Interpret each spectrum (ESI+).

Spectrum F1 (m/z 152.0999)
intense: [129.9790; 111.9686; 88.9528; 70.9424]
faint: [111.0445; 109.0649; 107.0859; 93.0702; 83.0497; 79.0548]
Composition C6H15O4+; not identified further. The selected precursor is its M+1 isotope peak. RT 109 s.

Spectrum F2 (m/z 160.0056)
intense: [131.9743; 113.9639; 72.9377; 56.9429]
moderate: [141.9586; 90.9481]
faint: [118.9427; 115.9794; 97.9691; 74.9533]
Precursor loses C2H4 to 131.9743, C2H6O to 113.9639. RT 24 s.

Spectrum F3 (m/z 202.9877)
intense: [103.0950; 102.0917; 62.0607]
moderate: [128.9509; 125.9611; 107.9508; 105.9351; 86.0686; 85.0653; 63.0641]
Unknown. RT 19 s.

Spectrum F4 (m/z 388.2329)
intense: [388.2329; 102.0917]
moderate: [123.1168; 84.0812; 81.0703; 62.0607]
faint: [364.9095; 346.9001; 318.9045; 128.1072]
Formula candidates: C19H34NO7+ (79% of fragment height). Assuming C19H34NO7+: fragments: 123.1168 C9H15+, 81.0703 C6H9+. RT 206 s.

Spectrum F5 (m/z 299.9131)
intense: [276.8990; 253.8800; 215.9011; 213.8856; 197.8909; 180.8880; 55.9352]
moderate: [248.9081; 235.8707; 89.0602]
Reads as inorganic or metal-containing ion. (p = 0.80). RT 55 s.

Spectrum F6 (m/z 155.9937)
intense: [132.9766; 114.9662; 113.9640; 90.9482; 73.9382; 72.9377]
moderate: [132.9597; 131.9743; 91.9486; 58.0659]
Reads as inorganic or metal-containing ion. (p = 0.80). RT 41 s.

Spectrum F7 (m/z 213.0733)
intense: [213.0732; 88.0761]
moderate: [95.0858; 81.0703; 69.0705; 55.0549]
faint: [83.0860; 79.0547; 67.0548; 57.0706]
Low-mass fragments fit 83.0860 C6H11+, 81.0703 C6H9+, 69.0705 C5H9+, 67.0548 C5H7+, 57.0706 C4H9+, 55.0549 C4H7+. RT 164 s.

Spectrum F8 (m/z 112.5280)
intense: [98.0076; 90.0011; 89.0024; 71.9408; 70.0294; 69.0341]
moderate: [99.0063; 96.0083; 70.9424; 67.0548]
Unassigned. RT 29 s.

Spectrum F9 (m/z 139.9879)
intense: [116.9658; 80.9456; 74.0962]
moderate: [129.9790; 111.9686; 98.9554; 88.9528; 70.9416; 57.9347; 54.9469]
Reads as inorganic or metal-containing ion. (p = 0.80). RT 92 s.

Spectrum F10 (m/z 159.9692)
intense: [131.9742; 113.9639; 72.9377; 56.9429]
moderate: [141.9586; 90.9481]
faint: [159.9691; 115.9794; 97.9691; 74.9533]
Reads as inorganic or metal-containing ion. (p = 0.80). RT 27 s.

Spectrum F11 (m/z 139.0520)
intense: [82.9898 [H4O3P+]; 56.9655]
moderate: [115.9702; 111.0209 [C2H8O3P+]]
faint: [139.0506 [C4H12O3P+ (precursor)]; 121.0400; 97.9918; 97.0652; 93.0703; 79.9494]
[M+H]+ of C4H11O3P; best candidate, uncertain: diethyl phosphonate, CCO[PH](=O)OCC. (p = 0.50). RT 141 s.
Structure candidates for C4H11O3P [M+H]+, most likely first: 0.50 diethyl phosphonate, CCO[PH](=O)OCC; 0.50 something else

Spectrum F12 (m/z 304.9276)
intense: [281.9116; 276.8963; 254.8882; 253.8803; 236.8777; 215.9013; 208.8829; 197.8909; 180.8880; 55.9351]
Reads as inorganic or metal-containing ion. (p = 0.65). RT 23 s.

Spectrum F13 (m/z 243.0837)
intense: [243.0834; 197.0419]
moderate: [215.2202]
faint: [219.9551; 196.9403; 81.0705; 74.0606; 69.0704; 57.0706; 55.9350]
Formula candidates: C15H15OS+ (54% of fragment height). Precursor loses C2H6O to 197.0419. RT 181 s.

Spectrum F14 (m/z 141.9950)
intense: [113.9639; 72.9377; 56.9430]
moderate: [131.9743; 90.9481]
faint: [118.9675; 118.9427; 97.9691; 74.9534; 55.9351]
Reads as inorganic or metal-containing ion. (p = 0.80). RT 27 s.

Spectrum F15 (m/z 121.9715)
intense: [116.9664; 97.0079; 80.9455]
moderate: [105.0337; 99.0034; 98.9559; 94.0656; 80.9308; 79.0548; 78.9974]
No annotation. RT 14 s.

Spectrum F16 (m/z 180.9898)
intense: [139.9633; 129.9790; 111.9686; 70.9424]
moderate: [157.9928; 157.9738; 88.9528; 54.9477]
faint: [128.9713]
Reads as inorganic or metal-containing ion. (p = 0.80). RT 103 s.

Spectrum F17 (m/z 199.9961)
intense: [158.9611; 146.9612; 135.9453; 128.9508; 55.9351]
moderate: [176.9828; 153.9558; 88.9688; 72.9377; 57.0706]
Reads as inorganic or metal-containing ion. (p = 0.80). RT 182 s.

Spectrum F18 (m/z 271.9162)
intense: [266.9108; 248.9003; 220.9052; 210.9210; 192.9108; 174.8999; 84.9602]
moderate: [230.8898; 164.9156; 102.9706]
Reads as inorganic or metal-containing ion. (p = 0.80). RT 111 s.

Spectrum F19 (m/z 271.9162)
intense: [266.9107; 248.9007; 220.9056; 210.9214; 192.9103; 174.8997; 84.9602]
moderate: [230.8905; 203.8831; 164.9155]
Reads as inorganic or metal-containing ion. (p = 0.80). RT 144 s.

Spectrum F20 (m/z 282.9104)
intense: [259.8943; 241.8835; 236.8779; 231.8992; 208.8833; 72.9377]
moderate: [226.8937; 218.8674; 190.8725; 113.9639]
Reads as inorganic or metal-containing ion. (p = 0.80). RT 17 s.

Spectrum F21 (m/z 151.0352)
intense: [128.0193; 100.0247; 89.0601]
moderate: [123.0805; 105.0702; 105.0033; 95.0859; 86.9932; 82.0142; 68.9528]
Likely magnesium adduct ion: MgC5H7N2O2+. (p = 0.60). RT 162 s.

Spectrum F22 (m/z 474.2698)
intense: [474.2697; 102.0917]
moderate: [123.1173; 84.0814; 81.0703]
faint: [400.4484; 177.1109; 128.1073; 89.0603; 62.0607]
Formula candidates: C23H40NO9+ (75% of fragment height). Assuming C23H40NO9+: peaks explained: 123.1173 C9H15+, 81.0703 C6H9+. RT 234 s.

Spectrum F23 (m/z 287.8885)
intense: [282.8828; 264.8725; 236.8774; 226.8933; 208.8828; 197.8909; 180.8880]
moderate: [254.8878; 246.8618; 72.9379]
Reads as inorganic or metal-containing ion. (p = 0.80). RT 83 s.

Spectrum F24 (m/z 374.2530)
intense: [374.2530 [C19H36NO6+ (precursor)]; 146.1174 [C7H16NO2+]; 123.1171 [C9H15+]; 102.0918 [C5H12NO+]; 84.0812 [C5H10N+]]
moderate: [173.0806 [C8H13O4+]; 101.0236 [C4H5O3+]; 99.0443 [C5H7O2+]; 81.0703 [C6H9+]]
faint: [79.0547 [C6H7+]]
C19H36NO6+; most likely C19H35NO6 as [M+H]+. No structure assigned. (p = 0.82). RT 205 s.
Structure candidates for C19H35NO6 [M+H]+, most likely first: 0.09 CCOC(=O)CCC(=O)OCCOCCN1C(C)(C)CC(O)CC1(C)C (in silico); 0.04 CCOC(=O)CCC(=O)OC(C)C1C(O)CC(C)(C)N(CCO)C1(C)C; 0.87 something else

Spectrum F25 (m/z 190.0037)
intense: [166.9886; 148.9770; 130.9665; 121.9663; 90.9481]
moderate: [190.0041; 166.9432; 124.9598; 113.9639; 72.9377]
Reads as inorganic or metal-containing ion. (p = 0.80). RT 47 s.

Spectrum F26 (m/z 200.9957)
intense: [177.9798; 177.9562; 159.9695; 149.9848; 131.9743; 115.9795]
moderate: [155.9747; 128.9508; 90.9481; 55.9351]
Reads as inorganic or metal-containing ion. (p = 0.80). RT 60 s.

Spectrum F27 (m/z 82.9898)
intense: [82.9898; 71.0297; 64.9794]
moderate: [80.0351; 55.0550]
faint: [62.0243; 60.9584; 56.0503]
Precursor loses H2O to 64.9794. RT 141 s.

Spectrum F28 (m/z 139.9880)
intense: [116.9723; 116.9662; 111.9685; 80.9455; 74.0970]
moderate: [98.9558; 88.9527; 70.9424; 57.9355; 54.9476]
Reads as inorganic or metal-containing ion. (p = 0.80). RT 58 s.

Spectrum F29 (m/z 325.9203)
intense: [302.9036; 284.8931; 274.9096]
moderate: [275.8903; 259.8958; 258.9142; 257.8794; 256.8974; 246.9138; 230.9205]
Reads as inorganic or metal-containing ion. (p = 0.80). RT 75 s.

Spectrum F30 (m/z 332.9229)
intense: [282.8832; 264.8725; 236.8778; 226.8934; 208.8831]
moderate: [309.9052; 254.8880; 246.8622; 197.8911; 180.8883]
Reads as inorganic or metal-containing ion. (p = 0.65). RT 33 s.

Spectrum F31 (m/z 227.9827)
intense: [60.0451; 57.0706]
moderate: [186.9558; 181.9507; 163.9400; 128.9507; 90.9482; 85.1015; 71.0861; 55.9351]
Low-mass fragments fit 60.0451 C2H6NO+. RT 193 s.

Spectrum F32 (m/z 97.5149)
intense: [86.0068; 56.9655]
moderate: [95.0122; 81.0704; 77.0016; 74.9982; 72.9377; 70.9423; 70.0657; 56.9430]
No annotation. RT 19 s.

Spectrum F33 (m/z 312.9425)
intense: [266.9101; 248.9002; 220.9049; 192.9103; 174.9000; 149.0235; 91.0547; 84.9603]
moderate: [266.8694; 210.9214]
Reads as inorganic or metal-containing ion. (p = 0.80). RT 103 s.

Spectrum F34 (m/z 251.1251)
intense: [251.1249 [C12H20NaO4+ (precursor)]; 193.0834 [C9H14NaO3+]; 59.0499 [C3H7O+]]
moderate: [203.9386; 117.0910 [C6H13O2+]]
faint: [227.9532; 209.9455; 204.9383; 186.9285; 95.0861 [C7H11+]]
Ion formula probably C12H20NaO4+. (p = 0.52). RT 208 s.

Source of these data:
MS platform: Q Exactive
This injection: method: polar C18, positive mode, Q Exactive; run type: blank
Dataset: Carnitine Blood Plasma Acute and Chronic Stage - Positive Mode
